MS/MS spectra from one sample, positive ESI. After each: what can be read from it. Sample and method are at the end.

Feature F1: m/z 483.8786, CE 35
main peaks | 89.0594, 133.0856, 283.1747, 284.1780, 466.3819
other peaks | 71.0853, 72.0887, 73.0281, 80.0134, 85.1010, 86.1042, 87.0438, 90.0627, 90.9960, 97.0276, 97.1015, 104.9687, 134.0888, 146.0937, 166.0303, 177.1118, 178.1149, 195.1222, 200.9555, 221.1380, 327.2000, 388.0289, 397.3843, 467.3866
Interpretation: Small ions: 89.0594 C4H9O2+, 87.0438 C4H7O2+, 85.1010 C6H13+, 73.0281 C3H5O2+, 71.0853 C5H11+. Commonly read as 89.0594 (polyethylene glycol unit), though other structures fit. The spectrum may be mixed. tR 9.0 min.

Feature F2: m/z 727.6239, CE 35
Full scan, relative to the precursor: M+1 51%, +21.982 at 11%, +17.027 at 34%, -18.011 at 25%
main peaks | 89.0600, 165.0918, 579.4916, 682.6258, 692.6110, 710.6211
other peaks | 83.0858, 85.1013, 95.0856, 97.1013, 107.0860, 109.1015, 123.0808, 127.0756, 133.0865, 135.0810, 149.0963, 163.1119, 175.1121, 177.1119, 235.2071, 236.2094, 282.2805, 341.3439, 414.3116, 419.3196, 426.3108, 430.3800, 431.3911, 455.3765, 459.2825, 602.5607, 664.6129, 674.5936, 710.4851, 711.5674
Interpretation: Best ion formula, uncertain: C47H83O5+. A better scan would help confirm this. tR 9.1 min.
Fragment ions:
- 83.0858: C6H11+
- 85.1013: C6H13+
- 95.0856: C7H11+
- 97.1013: C7H13+
- 107.0860: C8H11+
- 109.1015: C8H13+
- 123.0808: C8H11O+
- 127.0756: C7H11O2+
- 149.0963: C10H13O+
- 163.1119: C11H15O+
- 175.1121: C12H15O+
- 426.3108: C28H42O3+•
- 430.3800: C29H50O2+•
- 682.6258: C46H82O3+•
- 710.6211: C47H82O4+•

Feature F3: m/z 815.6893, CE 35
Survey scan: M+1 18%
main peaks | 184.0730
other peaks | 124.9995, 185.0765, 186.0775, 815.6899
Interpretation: Likely the lipid SM 42:2;O2 (C47H93N2O6P, [M+H]+). The selected precursor is its M+2 isotope peak. tR 9.1 min.

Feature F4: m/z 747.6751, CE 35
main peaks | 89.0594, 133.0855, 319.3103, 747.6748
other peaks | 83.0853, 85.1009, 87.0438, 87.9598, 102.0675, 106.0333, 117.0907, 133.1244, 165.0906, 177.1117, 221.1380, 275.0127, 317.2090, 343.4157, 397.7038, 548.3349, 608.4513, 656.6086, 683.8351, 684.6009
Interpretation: Small ions: 165.0906 C10H13O2+, 117.0907 C6H13O2+, 89.0594 C4H9O2+, 87.0438 C4H7O2+, 85.1009 C6H13+. Commonly read as 89.0594 (polyethylene glycol unit), though other structures fit. The spectrum may be mixed. tR 9.1 min.

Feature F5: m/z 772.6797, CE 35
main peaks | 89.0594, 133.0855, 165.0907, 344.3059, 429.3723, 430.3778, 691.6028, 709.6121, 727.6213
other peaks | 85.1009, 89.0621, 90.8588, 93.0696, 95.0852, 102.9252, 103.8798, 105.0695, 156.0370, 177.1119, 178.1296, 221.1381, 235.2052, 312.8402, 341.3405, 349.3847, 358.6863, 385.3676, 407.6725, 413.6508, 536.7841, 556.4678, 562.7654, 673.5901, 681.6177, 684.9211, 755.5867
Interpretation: Likely formula C49H86O5 ([M+NH4]+, ion C49H90NO5+). The spectrum may be mixed. tR 9.1 min.
Fragment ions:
- 85.1009: C6H13+
- 93.0696: C7H9+
- 95.0852: C7H11+
- 105.0695: C8H9+
- 165.0907: C10H13O2+
- 235.2052: C16H27O+
- 341.3405: C22H45O2+
- 344.3059: C24H40O+•
- 385.3676: C24H49O3+
- 429.3723: C29H49O2+
- 430.3778: C29H50O2+•
- 673.5901: C47H77O2+
- 681.6177: C46H81O3+
- 709.6121: C47H81O4+
- 727.6213: C47H83O5+

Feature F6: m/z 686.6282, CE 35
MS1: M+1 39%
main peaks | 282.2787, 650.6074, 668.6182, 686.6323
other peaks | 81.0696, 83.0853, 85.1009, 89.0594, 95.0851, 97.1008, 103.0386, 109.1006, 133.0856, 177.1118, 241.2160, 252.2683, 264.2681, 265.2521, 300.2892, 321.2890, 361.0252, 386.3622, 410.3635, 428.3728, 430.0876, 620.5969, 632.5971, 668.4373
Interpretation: A weak lead: Cer 41:0;O5, C41H83NO6, [M+H]+. tR 9.1 min.
Fragment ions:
- 85.1009: C6H13+
- 95.0851: C7H11+
- 264.2681: C18H34N+
- 265.2521: C18H33O+
- 282.2787: C18H36NO+
- 300.2892: C18H38NO2+
- 632.5971: C41H78NO3+
- 650.6074: C41H80NO4+
- 668.6182: C41H82NO5+
- 686.6323: precursor

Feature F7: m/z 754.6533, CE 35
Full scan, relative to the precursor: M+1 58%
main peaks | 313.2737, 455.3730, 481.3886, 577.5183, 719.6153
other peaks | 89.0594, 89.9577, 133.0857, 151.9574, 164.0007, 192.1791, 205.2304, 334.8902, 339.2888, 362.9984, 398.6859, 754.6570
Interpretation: Best ion formula, uncertain: C45H88NO7+. tR 9.1 min.
Fragment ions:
- 313.2737: C19H37O3+
- 339.2888: C21H39O3+
- 455.3730: C27H51O5+
- 481.3886: C29H53O5+
- 577.5183: C37H69O4+
- 719.6153: C45H83O6+
- 754.6570: precursor

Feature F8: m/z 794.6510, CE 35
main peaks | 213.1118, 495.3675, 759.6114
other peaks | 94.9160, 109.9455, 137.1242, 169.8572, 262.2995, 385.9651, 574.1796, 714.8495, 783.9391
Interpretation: Likely formula C47H84O8 ([M+NH4]+, ion C47H88NO8+). Class: Glycerolipids. A better scan would help confirm this. tR 9.1 min.
Fragment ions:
- 213.1118: C11H17O4+
- 495.3675: C29H51O6+
- 759.6114: C47H83O7+

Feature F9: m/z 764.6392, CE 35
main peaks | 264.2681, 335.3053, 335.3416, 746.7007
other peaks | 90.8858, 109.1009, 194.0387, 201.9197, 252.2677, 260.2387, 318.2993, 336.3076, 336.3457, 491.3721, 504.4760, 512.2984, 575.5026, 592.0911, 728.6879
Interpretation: Likely the lipid HexCer 40:2;O2 (C46H87NO8, [M+H-H2O]+). The spectrum may be mixed. tR 9.1 min.

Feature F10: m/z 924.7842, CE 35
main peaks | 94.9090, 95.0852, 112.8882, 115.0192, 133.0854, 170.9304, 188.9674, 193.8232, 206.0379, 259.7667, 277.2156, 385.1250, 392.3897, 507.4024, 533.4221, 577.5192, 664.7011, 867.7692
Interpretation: Best ion formula, uncertain: C55H106NO9+. A better scan would help confirm this. tR 9.1 min.

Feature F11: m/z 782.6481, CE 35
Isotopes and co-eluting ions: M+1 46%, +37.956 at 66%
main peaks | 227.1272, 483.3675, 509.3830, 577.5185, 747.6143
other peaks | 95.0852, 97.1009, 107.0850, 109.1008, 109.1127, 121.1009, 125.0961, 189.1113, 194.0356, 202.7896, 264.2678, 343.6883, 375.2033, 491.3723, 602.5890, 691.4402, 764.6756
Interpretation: Best ion formula, uncertain: C46H88NO8+. tR 9.1 min.
Fragment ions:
- 95.0852: C7H11+
- 97.1009: C7H13+
- 107.0850: C8H11+
- 109.1008: C8H13+
- 121.1009: C9H13+
- 125.0961: C8H13O+
- 189.1113: C9H17O4+
- 227.1272: C12H19O4+
- 264.2678: C18H34N+
- 483.3675: C28H51O6+
- 509.3830: C30H53O6+
- 577.5185: C37H69O4+

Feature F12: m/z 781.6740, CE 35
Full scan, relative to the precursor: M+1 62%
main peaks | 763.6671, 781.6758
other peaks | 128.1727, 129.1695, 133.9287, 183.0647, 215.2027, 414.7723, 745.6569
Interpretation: Best ion formula, uncertain: C47H90NO7+. The selected precursor is its M+1 isotope peak. tR 9.1 min.

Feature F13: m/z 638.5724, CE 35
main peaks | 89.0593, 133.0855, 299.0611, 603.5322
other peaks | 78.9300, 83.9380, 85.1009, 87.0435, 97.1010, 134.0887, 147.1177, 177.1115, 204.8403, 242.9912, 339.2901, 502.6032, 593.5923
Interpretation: Likely formula C39H72O5 ([M+NH4]+, ion C39H76NO5+). The spectrum may be mixed. tR 9.1 min.
Fragment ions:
- 85.1009: C6H13+
- 87.0435: C4H7O2+
- 97.1010: C7H13+
- 339.2901: C24H37N+•
- 603.5322: C39H71O4+

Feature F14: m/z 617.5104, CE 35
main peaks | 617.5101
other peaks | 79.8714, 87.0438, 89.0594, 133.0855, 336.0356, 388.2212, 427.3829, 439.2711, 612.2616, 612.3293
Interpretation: Best ion formula, uncertain: C37H70NaO5+. A better scan would help confirm this. The spectrum may be mixed. tR 9.1 min.

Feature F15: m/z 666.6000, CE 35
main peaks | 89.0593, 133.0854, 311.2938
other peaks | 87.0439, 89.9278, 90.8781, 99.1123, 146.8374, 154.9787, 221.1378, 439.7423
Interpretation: Best ion formula, uncertain: C41H80NO5+. tR 9.1 min.
Fragment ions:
- 87.0439: C4H7O2+
- 311.2938: C20H39O2+

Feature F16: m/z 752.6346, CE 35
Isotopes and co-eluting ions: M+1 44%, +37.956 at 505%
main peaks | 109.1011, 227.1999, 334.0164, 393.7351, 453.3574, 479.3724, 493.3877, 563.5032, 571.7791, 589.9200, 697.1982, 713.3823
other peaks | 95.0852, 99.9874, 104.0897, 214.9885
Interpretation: Small ions: 109.1011 C8H13+, 95.0852 C7H11+. tR 9.1 min.

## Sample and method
Species: Homo sapiens
MS platform: Obitrap ID-X Tribrid
Clinical group: deceased body donor
Decomposition stage: Skeletonised
Material: tibial bone
Method: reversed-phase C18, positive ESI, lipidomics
Time: 219 days post-mortem
Project: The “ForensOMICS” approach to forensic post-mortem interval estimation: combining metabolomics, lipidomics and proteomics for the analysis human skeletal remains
